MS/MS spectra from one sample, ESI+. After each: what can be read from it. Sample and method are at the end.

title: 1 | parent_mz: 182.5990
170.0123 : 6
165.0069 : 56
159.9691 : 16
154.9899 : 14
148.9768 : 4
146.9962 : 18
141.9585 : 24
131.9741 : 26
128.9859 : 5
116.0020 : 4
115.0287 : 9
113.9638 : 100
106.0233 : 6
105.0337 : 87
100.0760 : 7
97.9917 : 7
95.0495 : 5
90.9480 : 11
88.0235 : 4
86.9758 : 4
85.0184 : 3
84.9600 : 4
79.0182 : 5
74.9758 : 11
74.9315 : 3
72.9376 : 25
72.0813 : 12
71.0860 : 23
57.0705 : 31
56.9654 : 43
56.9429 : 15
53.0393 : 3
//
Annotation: No annotation. Retention time: 330 s.

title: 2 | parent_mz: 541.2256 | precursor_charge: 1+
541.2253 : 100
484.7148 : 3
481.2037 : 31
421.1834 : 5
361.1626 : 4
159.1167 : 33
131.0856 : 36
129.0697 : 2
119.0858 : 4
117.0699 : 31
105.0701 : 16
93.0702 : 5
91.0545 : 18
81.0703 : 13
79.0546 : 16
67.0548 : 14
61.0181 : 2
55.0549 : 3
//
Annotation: Ion C24H38NaO12+, likely [M+Na]+ of C24H38O12; structure open. (p = 0.73). Retention time: 316 s.
Fragment ions: 55.0549: C4H7+ | 67.0548: C5H7+ | 79.0546: C6H7+ | 81.0703: C6H9+ | 91.0545: C7H7+ | 93.0702: C7H9+ | 105.0701: C8H9+ | 117.0699: C9H9+ | 119.0858: C9H11+ | 129.0697: C10H9+ | 131.0856: C10H11+ | 159.1167: C12H15+ | 361.1626: C18H26NaO6+ | 421.1834: C20H30NaO8+ | 481.2037: C22H34NaO10+ | 541.2253: C24H38NaO12+ (precursor)
Ranked candidates for C24H38O12 [M+Na]+: (3,5,7,9,11-pentaacetyloxy-10-methylundecyl) acetate, CC(=O)OCCC(CC(CC(CC(OC(C)=O)C(C)COC(C)=O)OC(C)=O)OC(C)=O)OC(C)=O, p=0.13 | CC(=O)OCCC(CC(CC(CC(CC(C)OC(C)=O)OC(C)=O)OC(C)=O)OC(C)=O)OC(C)=O (in silico), p=0.09 | not listed, p=0.78

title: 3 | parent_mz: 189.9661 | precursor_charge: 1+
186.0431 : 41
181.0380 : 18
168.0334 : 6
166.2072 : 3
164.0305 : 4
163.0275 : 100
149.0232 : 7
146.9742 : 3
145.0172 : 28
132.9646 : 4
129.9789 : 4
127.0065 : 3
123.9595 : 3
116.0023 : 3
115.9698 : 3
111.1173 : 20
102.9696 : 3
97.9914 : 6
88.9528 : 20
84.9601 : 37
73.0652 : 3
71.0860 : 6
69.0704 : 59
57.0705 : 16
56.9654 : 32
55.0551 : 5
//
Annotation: Likely inorganic or metal-containing ion. A better scan would help confirm this. (p = 0.78). Retention time: 327 s.

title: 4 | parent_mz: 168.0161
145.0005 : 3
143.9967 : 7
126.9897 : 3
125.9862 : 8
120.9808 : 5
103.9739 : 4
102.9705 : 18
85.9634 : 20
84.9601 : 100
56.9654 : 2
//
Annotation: Likely inorganic or metal-containing ion. (p = 0.80). Retention time: 332 s.

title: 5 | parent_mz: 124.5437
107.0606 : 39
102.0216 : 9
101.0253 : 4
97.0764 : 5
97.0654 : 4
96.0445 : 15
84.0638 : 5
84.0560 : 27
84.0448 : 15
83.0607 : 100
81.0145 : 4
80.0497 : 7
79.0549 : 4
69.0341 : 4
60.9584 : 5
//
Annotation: Unassigned. Retention time: 321 s.

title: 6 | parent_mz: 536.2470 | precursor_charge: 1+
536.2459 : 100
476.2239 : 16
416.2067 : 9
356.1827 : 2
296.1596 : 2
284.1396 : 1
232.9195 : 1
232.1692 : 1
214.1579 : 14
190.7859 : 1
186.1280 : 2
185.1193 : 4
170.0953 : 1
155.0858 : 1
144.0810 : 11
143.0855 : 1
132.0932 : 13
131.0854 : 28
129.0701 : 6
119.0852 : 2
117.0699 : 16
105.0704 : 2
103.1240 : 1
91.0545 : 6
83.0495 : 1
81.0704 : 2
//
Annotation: Fragments with one fitting formula: 144.0810 C10H10N+, 131.0854 C10H11+, 129.0701 C10H9+, 119.0852 C9H11+, 117.0699 C9H9+, 105.0704 C8H9+, 91.0545 C7H7+, 81.0704 C6H9+. Commonly read as 91.0545 (benzyl or tropylium), though other structures fit. Retention time: 332 s.

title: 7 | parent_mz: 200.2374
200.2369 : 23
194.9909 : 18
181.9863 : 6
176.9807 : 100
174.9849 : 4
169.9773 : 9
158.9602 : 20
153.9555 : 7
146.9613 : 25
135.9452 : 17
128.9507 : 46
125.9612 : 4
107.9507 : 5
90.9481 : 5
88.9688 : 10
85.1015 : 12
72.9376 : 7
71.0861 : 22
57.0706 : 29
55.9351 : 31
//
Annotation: Best ion formula, uncertain: C13H30N+. This spectrum alone may not be enough to confirm it. Much of the strong signal is not assigned to this ion. Retention time: 319 s.

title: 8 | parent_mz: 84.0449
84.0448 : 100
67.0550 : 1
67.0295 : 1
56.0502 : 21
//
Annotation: Best ion formula, uncertain: C4H6NO+. (p = 0.83). Retention time: 323 s.
Fragment ions: 56.0502: C3H6N+ | 84.0448: C4H6NO+ (precursor)

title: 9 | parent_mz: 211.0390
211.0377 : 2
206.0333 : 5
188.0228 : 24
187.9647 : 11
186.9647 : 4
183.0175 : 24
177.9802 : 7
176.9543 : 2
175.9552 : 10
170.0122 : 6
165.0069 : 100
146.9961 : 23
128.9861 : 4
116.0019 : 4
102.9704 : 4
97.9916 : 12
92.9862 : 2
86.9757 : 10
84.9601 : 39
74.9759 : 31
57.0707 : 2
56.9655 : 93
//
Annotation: Probably not a sample metabolite as such: calcium adduct ion, CaC8H10N3Na+. (p = 0.71). Retention time: 329 s.

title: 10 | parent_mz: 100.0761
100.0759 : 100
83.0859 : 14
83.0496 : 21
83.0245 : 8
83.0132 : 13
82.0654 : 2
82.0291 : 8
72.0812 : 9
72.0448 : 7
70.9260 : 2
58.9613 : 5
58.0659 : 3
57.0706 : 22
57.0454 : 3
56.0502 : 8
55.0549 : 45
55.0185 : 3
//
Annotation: Ion C5H10NO+, likely [M+H]+ of C5H9NO; structure open. (p = 0.72). Retention time: 323 s.
Fragment ions: 55.0185: C3H3O+ | 55.0549: C4H7+ | 56.0502: C3H6N+ | 57.0706: C4H9+ | 58.0659: C3H8N+ | 72.0448: C3H6NO+ | 72.0812: C4H10N+ | 82.0654: C5H8N+ | 83.0496: C5H7O+ | 100.0759: C5H10NO+ (precursor)

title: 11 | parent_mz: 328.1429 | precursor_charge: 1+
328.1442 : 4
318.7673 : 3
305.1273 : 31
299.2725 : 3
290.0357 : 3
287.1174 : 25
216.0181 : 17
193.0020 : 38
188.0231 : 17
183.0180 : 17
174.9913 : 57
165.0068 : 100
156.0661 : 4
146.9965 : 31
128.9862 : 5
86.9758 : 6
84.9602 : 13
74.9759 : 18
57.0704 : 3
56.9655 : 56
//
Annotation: Probably not a sample metabolite as such: calcium adduct ion, CaC14H26NO5+. (p = 0.67). Retention time: 330 s.

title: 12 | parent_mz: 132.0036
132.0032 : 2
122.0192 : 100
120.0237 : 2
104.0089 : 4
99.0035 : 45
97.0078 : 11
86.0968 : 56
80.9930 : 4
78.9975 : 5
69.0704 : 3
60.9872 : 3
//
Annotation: Probably not a sample metabolite as such: magnesium adduct ion, MgC4H5O2Na+. (p = 0.94). Retention time: 318 s.

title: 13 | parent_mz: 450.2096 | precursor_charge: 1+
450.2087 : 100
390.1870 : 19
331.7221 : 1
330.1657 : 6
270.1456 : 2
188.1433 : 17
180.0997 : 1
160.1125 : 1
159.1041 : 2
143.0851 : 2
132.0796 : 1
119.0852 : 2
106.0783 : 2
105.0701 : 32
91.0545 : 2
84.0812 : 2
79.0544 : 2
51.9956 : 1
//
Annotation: Fragments with one fitting formula: 119.0852 C9H11+, 105.0701 C8H9+, 91.0545 C7H7+, 84.0812 C5H10N+. Retention time: 315 s.

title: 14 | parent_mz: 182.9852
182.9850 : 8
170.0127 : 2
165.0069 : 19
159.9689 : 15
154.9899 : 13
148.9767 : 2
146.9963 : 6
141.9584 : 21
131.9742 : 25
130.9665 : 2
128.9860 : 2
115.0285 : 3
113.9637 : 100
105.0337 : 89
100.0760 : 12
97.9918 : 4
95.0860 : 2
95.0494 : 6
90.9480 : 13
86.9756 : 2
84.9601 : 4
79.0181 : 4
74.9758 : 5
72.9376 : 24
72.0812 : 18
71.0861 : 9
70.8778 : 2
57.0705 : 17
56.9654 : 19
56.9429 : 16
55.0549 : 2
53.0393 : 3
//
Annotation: Likely inorganic or metal-containing ion. (p = 0.80). Retention time: 328 s.

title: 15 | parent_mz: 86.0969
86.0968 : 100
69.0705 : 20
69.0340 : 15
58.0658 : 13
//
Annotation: Ion C5H12N+, likely [M+H]+ of C5H11N; structure open. (p = 0.90). Retention time: 324 s.
Fragment ions: 58.0658: C3H8N+ | 69.0705: C5H9+ | 86.0968: C5H12N+ (precursor)
Ranked candidates for C5H11N [M+H]+: Piperidine, C1CCNCC1, p=0.41 | 3-methylbutan-1-imine, CC(C)CC=N, p=0.10 | 2-methylbutan-1-imine, CCC(C)C=N, p=0.04 | not listed, p=0.45

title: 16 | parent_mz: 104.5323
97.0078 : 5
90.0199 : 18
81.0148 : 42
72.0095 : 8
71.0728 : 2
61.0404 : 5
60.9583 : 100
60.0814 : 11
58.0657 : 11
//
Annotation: No annotation. Retention time: 332 s.

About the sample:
Instrument: Q Exactive Plus
This injection: material: backyard soil; setting: city: Oklahoma City; method: C18 reverse phase, positive mode, Q Exactive Plus; state: OK; extract: methanol/dichloromethane/ethyl acetate/acetonitrile 1:1:1:1
Study: Universtiy of Oklahoma USA soils 2019
